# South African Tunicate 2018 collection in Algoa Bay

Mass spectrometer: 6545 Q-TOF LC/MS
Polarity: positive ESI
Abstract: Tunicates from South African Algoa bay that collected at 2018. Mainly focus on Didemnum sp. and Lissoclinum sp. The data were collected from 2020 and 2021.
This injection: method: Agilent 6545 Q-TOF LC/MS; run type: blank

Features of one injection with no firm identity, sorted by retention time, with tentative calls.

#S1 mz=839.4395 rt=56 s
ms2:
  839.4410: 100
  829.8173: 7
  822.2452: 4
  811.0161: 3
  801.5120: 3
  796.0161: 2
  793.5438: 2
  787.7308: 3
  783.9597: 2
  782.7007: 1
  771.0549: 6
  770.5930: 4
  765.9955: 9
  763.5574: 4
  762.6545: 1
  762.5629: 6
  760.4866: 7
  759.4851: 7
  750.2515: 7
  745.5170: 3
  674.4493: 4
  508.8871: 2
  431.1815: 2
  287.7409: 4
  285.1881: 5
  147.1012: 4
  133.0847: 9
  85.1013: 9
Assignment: Neutral losses: SO3 to 759.4851. By mass alone: 85.1013 C6H13+. Formula: undetermined. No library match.

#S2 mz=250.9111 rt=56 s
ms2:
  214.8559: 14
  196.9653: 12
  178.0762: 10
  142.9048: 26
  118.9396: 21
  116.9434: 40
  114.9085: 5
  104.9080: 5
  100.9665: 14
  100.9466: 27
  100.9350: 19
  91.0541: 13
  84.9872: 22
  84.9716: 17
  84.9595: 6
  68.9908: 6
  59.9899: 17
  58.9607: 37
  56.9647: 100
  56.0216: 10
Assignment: Likely inorganic or metal-containing ion.

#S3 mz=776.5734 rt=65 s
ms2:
  776.5731: 100  # precursor
  770.4678: 2
  764.7128: 2
  761.5495: 3
  760.5482: 12
  759.5465: 18  # C38H79O14+ loss of NH3
  747.7278: 1
  441.2659: 2
  412.4124: 1  # C26H54NO2+
  398.2405: 2  # C17H36NO9+
  332.9646: 1
  309.1885: 3
  302.2791: 4
  301.2734: 7
  265.1633: 2  # C12H25O6+
  257.2462: 3
  221.1362: 4
  177.1118: 7
  134.0909: 1
  133.0855: 26
  117.0917: 4  # C6H13O2+
  103.0395: 2  # C4H7O3+
  89.0599: 22  # C4H9O2+
  87.0425: 2
  85.1006: 4  # C6H13+
  73.0642: 2  # C4H9O+
  71.0854: 7  # C5H11+
  57.0693: 2  # C4H9+
Assignment: Tentatively CCCCCCCCCCCCOCCOCCOCCOCCOCCOCCOCCOCCOCCOCCOCCOCCOCCO or a related isomer (C38H78O14, [M+NH4]+). Class: Organooxygen compounds.
Structure candidates for C38H78O14 [M+NH4]+, most likely first: CCCCCCCCCCCCOCCOCCOCCOCCOCCOCCOCCOCCOCCOCCOCCOCCOCCO (0.19); something else (0.81)

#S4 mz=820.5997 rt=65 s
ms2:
  820.5985: 100  # precursor
  810.6433: 2
  805.5781: 3
  804.5759: 11
  803.5699: 18  # C40H83O15+ loss of NH3
  763.6526: 1
  740.5071: 1
  581.9753: 2
  541.8247: 2
  442.2646: 1  # C19H40NO10+
  354.2176: 1
  353.2148: 2  # C16H33O8+
  309.1876: 2
  301.2726: 2
  263.1483: 2  # C12H23O6+
  257.2478: 3
  221.1373: 5
  213.2208: 1  # C14H29O+
  177.1121: 8
  175.0961: 1  # C8H15O4+
  133.0850: 18
  131.0695: 2  # C6H11O3+
  117.0922: 5
  89.0596: 17  # C4H9O2+
  87.0436: 3  # C4H7O2+
  71.0855: 2  # C5H11+
  69.0686: 1
  57.0699: 1  # C4H9+
Assignment: Tentatively CCCCCCCCCCCCOCCOCCOCCOCCOCCOCCOCCOCCOCCOCCOCCOCCOCCOCCO or a related isomer (C40H82O15, [M+NH4]+). Class: Organooxygen compounds.
Structure candidates for C40H82O15 [M+NH4]+, most likely first: CCCCCCCCCCCCOCCOCCOCCOCCOCCOCCOCCOCCOCCOCCOCCOCCOCCOCCO (0.13); something else (0.87)

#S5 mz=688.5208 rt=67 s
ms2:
  688.5203: 100  # precursor
  673.4984: 5
  672.4974: 24
  671.4944: 48  # C34H71O12+ loss of NH3
  645.9619: 4
  503.3047: 9  # C22H47O12+
  441.2637: 5
  415.7469: 4
  301.2746: 19
  265.1644: 8  # C12H25O6+
  258.2505: 9
  257.2458: 17
  230.1527: 4  # C15H20NO+
  221.1383: 20
  219.1212: 4
  177.1116: 20
  175.0960: 4  # C8H15O4+
  169.1957: 4  # C12H25+
  133.0854: 75
  117.0909: 13  # C6H13O2+
  113.1319: 6  # C8H17+
  99.1175: 4  # C7H15+
  97.1020: 6  # C7H13+
  89.0597: 62  # C4H9O2+
  85.1009: 7  # C6H13+
  73.0647: 4  # C4H9O+
  71.0858: 9  # C5H11+
  57.0691: 6  # C4H9+
Assignment: Tentatively CCCCCCCCCCCCOCCOCCOCCOCCOCCOCCOCCOCCOCCOCCOCCO or a related isomer (C34H70O12, [M+NH4]+). Class: Organooxygen compounds.
Structure candidates for C34H70O12 [M+NH4]+, most likely first: CCCCCCCCCCCCOCCOCCOCCOCCOCCOCCOCCOCCOCCOCCOCCO (0.29); something else (0.71)

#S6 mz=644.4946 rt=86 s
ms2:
  644.4945: 100  # precursor
  630.6661: 5
  630.4714: 4
  629.4700: 8
  628.4693: 22
  627.4663: 55  # C32H67O11+ loss of NH3
  600.1426: 5
  599.2866: 5
  545.3883: 5
  460.2835: 4
  459.2790: 9  # C20H43O11+
  397.2408: 4
  301.2726: 6
  265.1618: 6
  258.2506: 8
  257.2479: 21
  221.1381: 13
  177.1115: 45
  133.0854: 79
  131.0683: 5
  117.0909: 19  # C6H13O2+
  99.1163: 10  # C7H15+
  89.0596: 57  # C4H9O2+
  85.1019: 9  # C6H13+
  80.0544: 5
  73.0640: 11  # C4H9O+
  71.0853: 11  # C5H11+
  57.0699: 14  # C4H9+
Assignment: C32H70NO11+; most likely C32H66O11 as [M+NH4]+. No structure assigned. Class: Organooxygen compounds. This scan alone may not settle the call.
Structure candidates for C32H66O11 [M+NH4]+, most likely first: CCCCCCCCCCCCOCCOCCOCCOCCOCCOCCOCCOCCOCCOCCO (0.40); CCCCCCCCCCOCCOCCOCCOCCOCCOCCOCCOCCOCCOCCOCC (0.06); CCCCCCCCOCCOCCOCCOCCOCCOCCOCCOCCOCCOCCOCCCC (0.04); something else (0.50)

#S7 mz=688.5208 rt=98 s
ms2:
  688.5189: 100  # precursor
  673.4960: 3
  672.4982: 16
  671.4931: 42  # C34H71O12+ loss of NH3
  503.3048: 6  # C22H47O12+
  397.2484: 4
  371.2262: 3  # C16H35O9+
  309.1911: 10  # C14H29O7+
  301.2730: 13
  265.1634: 6  # C12H25O6+
  257.2478: 11
  255.2316: 3  # C16H31O2+
  221.1374: 3
  177.1113: 26
  176.1026: 3
  175.0958: 4  # C8H15O4+
  161.1180: 3  # C8H17O3+
  133.0852: 39
  131.0696: 4  # C6H11O3+
  117.0905: 8  # C6H13O2+
  111.1160: 5  # C8H15+
  97.1008: 5  # C7H13+
  89.0600: 56  # C4H9O2+
  87.0449: 3  # C4H7O2+
  86.1045: 3
  83.0850: 3  # C6H11+
  71.0856: 9  # C5H11+
  57.0696: 8  # C4H9+
Assignment: Tentatively CCCCCCCCCCCCOCCOCCOCCOCCOCCOCCOCCOCCOCCOCCOCCO or a related isomer (C34H70O12, [M+NH4]+). Class: Organooxygen compounds.
Structure candidates for C34H70O12 [M+NH4]+, most likely first: CCCCCCCCCCCCOCCOCCOCCOCCOCCOCCOCCOCCOCCOCCOCCO (0.29); something else (0.71)

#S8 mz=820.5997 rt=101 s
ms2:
  820.5981: 100  # precursor
  817.4055: 1
  805.5753: 4
  804.5769: 6
  803.5721: 13  # C40H83O15+ loss of NH3
  771.2610: 2
  397.2415: 3  # C18H37O9+
  309.1887: 1
  301.2727: 3
  265.1660: 1
  257.2479: 6
  221.1371: 4
  213.2227: 1
  207.9191: 1
  178.1107: 2
  177.1115: 6
  175.0959: 4  # C8H15O4+
  133.0852: 15
  131.0702: 3  # C6H11O3+
  117.0910: 2  # C6H13O2+
  99.1149: 2
  97.1004: 2  # C7H13+
  90.0629: 3
  89.0593: 16  # C4H9O2+
  87.0432: 3  # C4H7O2+
  85.1007: 3  # C6H13+
  73.0641: 2  # C4H9O+
  71.0849: 4  # C5H11+
Assignment: Tentatively CCCCCCCCCCCCOCCOCCOCCOCCOCCOCCOCCOCCOCCOCCOCCOCCOCCOCCO or a related isomer (C40H82O15, [M+NH4]+). Class: Organooxygen compounds.
Structure candidates for C40H82O15 [M+NH4]+, most likely first: CCCCCCCCCCCCOCCOCCOCCOCCOCCOCCOCCOCCOCCOCCOCCOCCOCCOCCO (0.13); something else (0.87)

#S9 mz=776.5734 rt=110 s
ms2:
  776.5726: 100  # precursor
  766.0020: 1
  761.5502: 3
  760.5507: 9
  759.5459: 14  # C38H79O14+ loss of NH3
  353.2172: 2  # C16H33O8+
  309.1907: 3  # C14H29O7+
  301.2738: 5
  265.1639: 3  # C12H25O6+
  257.2473: 7
  256.8644: 1
  240.7992: 1
  221.1371: 4
  179.1282: 2  # C8H19O4+
  177.1117: 9
  169.1937: 1
  161.1156: 3
  157.0847: 1
  135.1006: 1  # C6H15O3+
  133.0853: 21
  99.1180: 2
  90.0623: 1
  89.0597: 20  # C4H9O2+
  87.0440: 7  # C4H7O2+
  85.1015: 6  # C6H13+
  73.0647: 5  # C4H9O+
  71.0859: 2  # C5H11+
  57.0704: 2  # C4H9+
Assignment: Tentatively CCCCCCCCCCCCOCCOCCOCCOCCOCCOCCOCCOCCOCCOCCOCCOCCOCCO or a related isomer (C38H78O14, [M+NH4]+). Class: Organooxygen compounds.
Structure candidates for C38H78O14 [M+NH4]+, most likely first: CCCCCCCCCCCCOCCOCCOCCOCCOCCOCCOCCOCCOCCOCCOCCOCCOCCO (0.20); something else (0.80)

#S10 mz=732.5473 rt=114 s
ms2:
  732.5457: 100  # precursor
  717.5278: 3
  716.5215: 15
  715.5187: 38  # C36H75O13+ loss of NH3
  674.6141: 2
  671.4947: 3  # C34H71O12+ loss of C2H7NO
  547.3293: 5  # C24H51O13+
  441.2638: 2
  353.2122: 3  # C23H29O3+
  309.1872: 5
  301.2736: 4
  265.1643: 9  # C12H25O6+
  257.2460: 10
  221.1369: 6
  213.2213: 3  # C14H29O+
  178.1155: 3
  177.1119: 19
  175.0957: 2  # C8H15O4+
  169.1953: 3  # C12H25+
  133.0852: 28
  117.0895: 6
  113.1319: 2  # C8H17+
  97.1004: 5  # C7H13+
  89.0593: 41  # C4H9O2+
  88.0475: 2
  85.1008: 11  # C6H13+
  71.0850: 7  # C5H11+
  57.0704: 4  # C4H9+
Assignment: Tentatively CCCCCCCCCCCCOCCOCCOCCOCCOCCOCCOCCOCCOCCOCCOCCOCCO or a related isomer (C36H74O13, [M+NH4]+).
Structure candidates for C36H74O13 [M+NH4]+, most likely first: CCCCCCCCCCCCOCCOCCOCCOCCOCCOCCOCCOCCOCCOCCOCCOCCO (0.24); something else (0.76)

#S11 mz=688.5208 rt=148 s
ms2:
  688.5202: 100  # precursor
  673.4962: 6
  672.4997: 7
  671.4944: 42  # C34H71O12+ loss of NH3
  627.4689: 4  # C32H67O11+ loss of C2H7NO
  609.3832: 3
  503.3051: 5  # C22H47O12+
  397.2446: 5
  353.2147: 5
  302.2775: 4
  301.2714: 12
  265.1641: 6  # C12H25O6+
  258.2473: 3
  257.2462: 13
  222.1431: 4
  221.1391: 5
  213.2197: 7
  177.1110: 21
  133.0858: 36
  117.0892: 7
  111.1164: 7  # C8H15+
  89.0596: 51  # C4H9O2+
  87.0441: 5  # C4H7O2+
  85.1010: 3  # C6H13+
  73.0653: 10  # C4H9O+
  71.0884: 5
  69.0697: 4  # C5H9+
  57.0692: 6  # C4H9+
Assignment: Tentatively CCCCCCCCCCCCOCCOCCOCCOCCOCCOCCOCCOCCOCCOCCOCCO or a related isomer (C34H70O12, [M+NH4]+).
Structure candidates for C34H70O12 [M+NH4]+, most likely first: CCCCCCCCCCCCOCCOCCOCCOCCOCCOCCOCCOCCOCCOCCOCCO (0.28); something else (0.72)

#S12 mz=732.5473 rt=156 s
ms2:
  732.5468: 100  # precursor
  717.5267: 3
  716.5223: 19
  715.5183: 30  # C36H75O13+ loss of NH3
  548.3353: 3
  547.3333: 6  # C24H51O13+
  397.2435: 3  # C18H37O9+
  353.2159: 3  # C16H33O8+
  301.2722: 4
  265.1653: 3  # C12H25O6+
  257.2475: 15
  221.1372: 3
  213.2196: 3
  177.1107: 14
  175.0950: 3
  169.1961: 2
  133.0854: 35
  131.0704: 4  # C6H11O3+
  118.0945: 4
  117.0914: 5  # C6H13O2+
  111.1153: 2
  97.1007: 3  # C7H13+
  89.0599: 44  # C4H9O2+
  87.0436: 6  # C4H7O2+
  85.1007: 7  # C6H13+
  73.0647: 4  # C4H9O+
  71.0858: 10  # C5H11+
  57.0697: 14  # C4H9+
Assignment: Tentatively CCCCCCCCCCCCOCCOCCOCCOCCOCCOCCOCCOCCOCCOCCOCCOCCO or a related isomer (C36H74O13, [M+NH4]+). Class: Organooxygen compounds.
Structure candidates for C36H74O13 [M+NH4]+, most likely first: CCCCCCCCCCCCOCCOCCOCCOCCOCCOCCOCCOCCOCCOCCOCCOCCO (0.24); something else (0.76)

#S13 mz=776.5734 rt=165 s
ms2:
  776.5732: 100  # precursor
  760.5482: 13
  759.5447: 20  # C38H79O14+ loss of NH3
  715.5172: 3  # C36H75O13+ loss of C2H7NO
  441.2639: 2
  353.2188: 3
  309.1898: 4  # C14H29O7+
  301.2725: 5
  265.1641: 3  # C12H25O6+
  258.2501: 3
  257.2467: 8
  221.1376: 4
  177.1114: 10
  169.1925: 2
  161.1167: 2  # C8H17O3+
  134.0888: 4
  133.0855: 16
  117.0914: 5  # C6H13O2+
  111.1163: 2  # C8H15+
  99.1163: 3  # C7H15+
  91.0752: 2  # C4H11O2+
  90.0628: 2
  89.0598: 38  # C4H9O2+
  85.1009: 4  # C6H13+
  73.0648: 3  # C4H9O+
  71.0855: 8  # C5H11+
  57.0697: 4  # C4H9+
Assignment: Tentatively CCCCCCCCCCCCOCCOCCOCCOCCOCCOCCOCCOCCOCCOCCOCCOCCOCCO or a related isomer (C38H78O14, [M+NH4]+). Class: Organooxygen compounds.
Structure candidates for C38H78O14 [M+NH4]+, most likely first: CCCCCCCCCCCCOCCOCCOCCOCCOCCOCCOCCOCCOCCOCCOCCOCCOCCO (0.19); something else (0.81)

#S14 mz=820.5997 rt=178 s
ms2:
  820.5994: 100  # precursor
  805.5743: 4
  804.5739: 7
  803.5734: 15  # C40H83O15+ loss of NH3
  493.9808: 1
  353.2179: 1  # C16H33O8+
  309.1898: 2  # C14H29O7+
  301.2725: 4
  283.3411: 1
  265.1609: 1
  257.2473: 4
  222.1404: 2
  221.1373: 7
  213.2204: 1  # C14H29O+
  188.9189: 1
  177.1115: 7
  175.0958: 2  # C8H15O4+
  161.1159: 2
  133.0860: 16
  131.0696: 1  # C6H11O3+
  117.0901: 3  # C6H13O2+
  112.1197: 1
  89.0593: 9  # C4H9O2+
  87.0440: 2  # C4H7O2+
  85.1014: 1  # C6H13+
  73.0649: 5  # C4H9O+
  71.0852: 3  # C5H11+
  57.0692: 6  # C4H9+
Assignment: Tentatively CCCCCCCCCCCCOCCOCCOCCOCCOCCOCCOCCOCCOCCOCCOCCOCCOCCOCCO or a related isomer (C40H82O15, [M+NH4]+). Class: Organooxygen compounds.
Structure candidates for C40H82O15 [M+NH4]+, most likely first: CCCCCCCCCCCCOCCOCCOCCOCCOCCOCCOCCOCCOCCOCCOCCOCCOCCOCCO (0.13); something else (0.87)

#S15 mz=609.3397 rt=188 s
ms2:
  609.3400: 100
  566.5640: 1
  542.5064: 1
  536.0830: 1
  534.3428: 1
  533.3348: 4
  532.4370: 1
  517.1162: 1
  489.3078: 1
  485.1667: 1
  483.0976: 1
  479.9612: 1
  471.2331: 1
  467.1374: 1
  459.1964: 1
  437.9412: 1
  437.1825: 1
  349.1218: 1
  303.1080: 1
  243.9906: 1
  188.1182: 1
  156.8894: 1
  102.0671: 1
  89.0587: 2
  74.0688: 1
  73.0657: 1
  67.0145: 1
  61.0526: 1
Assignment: The ion is C34H50NaO8+. This ion alone may not settle the call.
